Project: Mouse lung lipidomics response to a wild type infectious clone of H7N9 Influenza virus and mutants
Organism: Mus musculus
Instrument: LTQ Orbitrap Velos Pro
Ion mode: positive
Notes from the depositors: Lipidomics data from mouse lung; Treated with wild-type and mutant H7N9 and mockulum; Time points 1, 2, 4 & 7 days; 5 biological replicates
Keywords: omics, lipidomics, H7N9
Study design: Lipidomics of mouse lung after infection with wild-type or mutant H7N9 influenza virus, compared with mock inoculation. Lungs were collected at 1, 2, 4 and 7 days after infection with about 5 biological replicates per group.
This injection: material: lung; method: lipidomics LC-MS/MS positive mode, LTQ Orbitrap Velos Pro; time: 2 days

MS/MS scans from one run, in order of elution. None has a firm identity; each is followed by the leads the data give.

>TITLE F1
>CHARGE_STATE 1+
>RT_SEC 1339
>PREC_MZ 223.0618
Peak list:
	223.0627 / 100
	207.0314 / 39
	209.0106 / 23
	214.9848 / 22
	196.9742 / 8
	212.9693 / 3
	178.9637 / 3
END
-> Likely siloxane background ion.

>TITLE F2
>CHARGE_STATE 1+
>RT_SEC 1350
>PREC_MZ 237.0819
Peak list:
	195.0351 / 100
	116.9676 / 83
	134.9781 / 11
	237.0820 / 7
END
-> Likely calcium adduct ion: CaC8H21O3S+.

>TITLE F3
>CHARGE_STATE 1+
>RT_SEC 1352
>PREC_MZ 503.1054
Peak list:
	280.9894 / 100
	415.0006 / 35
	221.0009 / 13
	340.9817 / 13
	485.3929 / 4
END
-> Likely siloxane background ion. This scan alone may not settle the call.

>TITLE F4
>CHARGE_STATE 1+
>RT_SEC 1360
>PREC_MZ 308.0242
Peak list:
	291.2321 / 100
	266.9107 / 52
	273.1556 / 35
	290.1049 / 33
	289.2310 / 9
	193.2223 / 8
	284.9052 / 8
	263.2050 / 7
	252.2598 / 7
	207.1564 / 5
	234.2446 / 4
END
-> Likely siloxane background ion. This scan alone may not settle the call.

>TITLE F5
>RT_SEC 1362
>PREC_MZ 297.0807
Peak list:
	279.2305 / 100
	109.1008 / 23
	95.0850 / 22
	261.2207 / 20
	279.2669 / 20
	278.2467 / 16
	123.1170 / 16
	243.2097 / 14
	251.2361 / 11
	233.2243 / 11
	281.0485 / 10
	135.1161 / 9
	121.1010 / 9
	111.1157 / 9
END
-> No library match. No formula scored well. Fragments with one fitting formula: 123.1170 C9H15+, 121.1010 C9H13+, 109.1008 C8H13+, 95.0850 C7H11+.

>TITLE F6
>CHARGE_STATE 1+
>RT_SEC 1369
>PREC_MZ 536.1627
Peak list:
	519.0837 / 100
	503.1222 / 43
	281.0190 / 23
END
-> Likely siloxane background ion. This scan alone may not settle the call.

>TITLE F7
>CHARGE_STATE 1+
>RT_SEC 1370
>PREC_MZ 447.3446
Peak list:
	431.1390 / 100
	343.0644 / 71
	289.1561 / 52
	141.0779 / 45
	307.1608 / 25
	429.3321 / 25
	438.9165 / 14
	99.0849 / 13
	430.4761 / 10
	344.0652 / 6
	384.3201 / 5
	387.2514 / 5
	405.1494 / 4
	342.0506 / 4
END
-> Best ion formula, uncertain: C28H47O4+. This scan alone may not settle the call. Some main peaks are unassigned, so the spectrum may be mixed.

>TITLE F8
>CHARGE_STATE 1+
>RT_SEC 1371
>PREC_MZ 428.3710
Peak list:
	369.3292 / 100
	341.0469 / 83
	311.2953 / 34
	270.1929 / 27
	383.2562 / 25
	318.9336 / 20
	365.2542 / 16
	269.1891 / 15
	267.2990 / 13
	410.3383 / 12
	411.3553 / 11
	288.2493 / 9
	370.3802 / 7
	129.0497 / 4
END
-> Best ion formula, uncertain: C25H50NO4+. Some main peaks are unassigned, so the spectrum may be mixed.

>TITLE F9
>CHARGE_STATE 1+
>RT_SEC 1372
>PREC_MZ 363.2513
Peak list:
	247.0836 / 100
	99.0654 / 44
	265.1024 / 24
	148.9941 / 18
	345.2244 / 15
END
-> Ion formula C22H35O4+; adduct and structure open. This scan alone may not settle the call. Some main peaks are unassigned, so the spectrum may be mixed.

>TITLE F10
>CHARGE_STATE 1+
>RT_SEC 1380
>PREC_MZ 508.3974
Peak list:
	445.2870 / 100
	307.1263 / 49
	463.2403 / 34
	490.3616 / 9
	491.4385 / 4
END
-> Best ion formula, uncertain: C30H54NO5+. This scan alone may not settle the call. Some main peaks are unassigned, so the spectrum may be mixed.

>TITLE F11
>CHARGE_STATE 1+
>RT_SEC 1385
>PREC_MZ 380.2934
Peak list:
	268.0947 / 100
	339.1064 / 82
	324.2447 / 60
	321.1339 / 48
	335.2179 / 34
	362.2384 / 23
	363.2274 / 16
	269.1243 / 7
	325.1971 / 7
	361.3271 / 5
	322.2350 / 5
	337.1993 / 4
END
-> Ion formula C26H38NO+; adduct and structure open. This scan alone may not settle the call. Some main peaks are unassigned, so the spectrum may be mixed.

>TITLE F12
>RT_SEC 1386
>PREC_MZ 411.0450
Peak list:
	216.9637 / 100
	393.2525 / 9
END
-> Likely inorganic or metal-containing ion. This scan alone may not settle the call.

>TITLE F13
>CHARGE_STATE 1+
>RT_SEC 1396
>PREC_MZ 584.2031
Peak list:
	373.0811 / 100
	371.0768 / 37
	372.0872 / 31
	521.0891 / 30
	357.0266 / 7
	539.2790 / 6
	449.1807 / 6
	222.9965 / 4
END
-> Tentatively CC1(C)COC(=O)CN1CC=CC(=O)Nc1cc2c(Nc3ccc(F)c(Cl)c3)ncnc2cc1OCC1CCCO1 or a related isomer (C29H31ClFN5O5, [M+H]+).
Peak assignments: 357.0266 C17H10ClN2O5+

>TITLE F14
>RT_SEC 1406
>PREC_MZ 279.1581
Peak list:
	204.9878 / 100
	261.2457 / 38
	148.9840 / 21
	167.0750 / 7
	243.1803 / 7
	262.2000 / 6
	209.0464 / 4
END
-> Ion formula C16H23O4+; adduct and structure open. This scan alone may not settle the call. Some main peaks are unassigned, so the spectrum may be mixed.

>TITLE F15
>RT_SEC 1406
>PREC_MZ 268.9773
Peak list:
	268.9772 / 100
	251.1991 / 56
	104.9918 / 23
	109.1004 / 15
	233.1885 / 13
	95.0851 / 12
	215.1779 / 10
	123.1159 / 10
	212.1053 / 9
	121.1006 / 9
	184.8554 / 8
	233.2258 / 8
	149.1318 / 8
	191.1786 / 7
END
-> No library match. No formula scored well.

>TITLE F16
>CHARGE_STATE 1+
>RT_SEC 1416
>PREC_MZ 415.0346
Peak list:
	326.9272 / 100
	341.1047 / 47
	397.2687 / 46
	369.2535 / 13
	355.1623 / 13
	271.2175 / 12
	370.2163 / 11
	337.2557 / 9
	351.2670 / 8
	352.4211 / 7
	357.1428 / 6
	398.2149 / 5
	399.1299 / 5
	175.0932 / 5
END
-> Likely inorganic or metal-containing ion. This scan alone may not settle the call.

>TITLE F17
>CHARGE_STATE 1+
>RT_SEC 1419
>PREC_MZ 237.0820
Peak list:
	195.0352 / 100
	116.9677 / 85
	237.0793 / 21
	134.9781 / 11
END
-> Likely calcium adduct ion: CaC8H21O3S+.

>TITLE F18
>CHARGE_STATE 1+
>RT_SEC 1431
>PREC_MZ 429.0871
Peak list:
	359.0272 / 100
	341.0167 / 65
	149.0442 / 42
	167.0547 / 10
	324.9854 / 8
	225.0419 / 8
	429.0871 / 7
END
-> Likely siloxane background ion.

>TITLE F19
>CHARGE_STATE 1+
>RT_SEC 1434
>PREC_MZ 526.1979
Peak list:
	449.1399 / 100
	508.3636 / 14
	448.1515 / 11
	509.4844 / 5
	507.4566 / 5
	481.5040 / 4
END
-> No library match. Candidate ion formulas, none certain: C35H28NO4+ (40% of fragment height). Losses from the precursor: C6H6 to 448.1515.

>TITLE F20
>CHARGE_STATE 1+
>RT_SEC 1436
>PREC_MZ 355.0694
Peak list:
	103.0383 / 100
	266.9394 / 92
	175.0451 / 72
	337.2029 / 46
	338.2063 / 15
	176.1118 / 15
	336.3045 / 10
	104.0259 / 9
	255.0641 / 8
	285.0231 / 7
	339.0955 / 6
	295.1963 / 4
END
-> Likely siloxane background ion. This scan alone may not settle the call.

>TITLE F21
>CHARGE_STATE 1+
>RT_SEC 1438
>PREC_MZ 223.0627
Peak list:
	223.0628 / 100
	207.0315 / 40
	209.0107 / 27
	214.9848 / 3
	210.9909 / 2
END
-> Likely siloxane background ion.

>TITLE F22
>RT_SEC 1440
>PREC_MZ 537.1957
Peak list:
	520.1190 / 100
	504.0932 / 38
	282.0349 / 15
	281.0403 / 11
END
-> Likely siloxane background ion. This scan alone may not settle the call.

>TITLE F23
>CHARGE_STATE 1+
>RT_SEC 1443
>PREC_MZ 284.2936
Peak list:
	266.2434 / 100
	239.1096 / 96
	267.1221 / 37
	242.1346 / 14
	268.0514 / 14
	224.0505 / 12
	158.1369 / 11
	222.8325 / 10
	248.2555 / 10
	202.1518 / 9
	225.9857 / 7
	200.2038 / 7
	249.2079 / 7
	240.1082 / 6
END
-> Best ion formula, uncertain: C18H38NO+. This scan alone may not settle the call. Some main peaks are unassigned, so the spectrum may be mixed.

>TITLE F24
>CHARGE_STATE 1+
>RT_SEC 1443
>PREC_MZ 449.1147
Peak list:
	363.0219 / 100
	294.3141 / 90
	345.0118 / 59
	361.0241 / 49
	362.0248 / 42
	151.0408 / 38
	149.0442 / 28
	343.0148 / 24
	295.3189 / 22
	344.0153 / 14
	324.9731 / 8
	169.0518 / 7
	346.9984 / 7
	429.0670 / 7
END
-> Likely metal adduct ion.

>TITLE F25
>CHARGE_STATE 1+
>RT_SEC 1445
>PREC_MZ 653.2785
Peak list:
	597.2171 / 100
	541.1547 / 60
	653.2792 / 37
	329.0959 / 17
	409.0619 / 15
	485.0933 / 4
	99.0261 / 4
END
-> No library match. Candidate ion formulas, none certain: C29H49O14S+ (95% of fragment height). Top candidate: [M+H]+ of C29H48O14S. Under C29H49O14S+: fragment formulas: 597.2171 C25H41O14S+, 541.1547 C21H33O14S+, 485.0933 C17H25O14S+, 329.0959 C25H13O+, 99.0261 C5H7S+. Losses from the precursor: C4H8 to 597.2171.

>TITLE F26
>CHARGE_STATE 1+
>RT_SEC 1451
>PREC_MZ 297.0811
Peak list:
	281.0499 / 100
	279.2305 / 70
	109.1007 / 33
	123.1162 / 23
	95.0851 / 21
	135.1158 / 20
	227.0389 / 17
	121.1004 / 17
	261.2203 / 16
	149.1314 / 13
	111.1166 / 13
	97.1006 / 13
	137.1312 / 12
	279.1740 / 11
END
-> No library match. No formula scored well. Fragments with one fitting formula: 95.0851 C7H11+.

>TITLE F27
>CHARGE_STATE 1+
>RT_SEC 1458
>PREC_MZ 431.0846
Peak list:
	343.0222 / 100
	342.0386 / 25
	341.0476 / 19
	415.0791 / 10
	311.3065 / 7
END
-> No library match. Candidate ion formulas, none certain: C15H19N4O9S+ (54% of fragment height).

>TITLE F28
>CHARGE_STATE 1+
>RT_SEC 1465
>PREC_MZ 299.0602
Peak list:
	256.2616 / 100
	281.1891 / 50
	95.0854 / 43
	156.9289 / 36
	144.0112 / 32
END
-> Best ion formula, uncertain: C12H16N2O3PS+.

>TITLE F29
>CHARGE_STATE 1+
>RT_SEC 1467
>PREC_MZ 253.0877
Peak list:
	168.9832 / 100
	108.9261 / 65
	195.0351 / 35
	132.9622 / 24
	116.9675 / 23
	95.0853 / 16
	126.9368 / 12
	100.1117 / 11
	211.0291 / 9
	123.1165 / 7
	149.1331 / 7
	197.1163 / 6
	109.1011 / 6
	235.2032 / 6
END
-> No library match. No formula scored well. Fragments with one fitting formula: 123.1165 C9H15+, 109.1011 C8H13+, 95.0853 C7H11+.
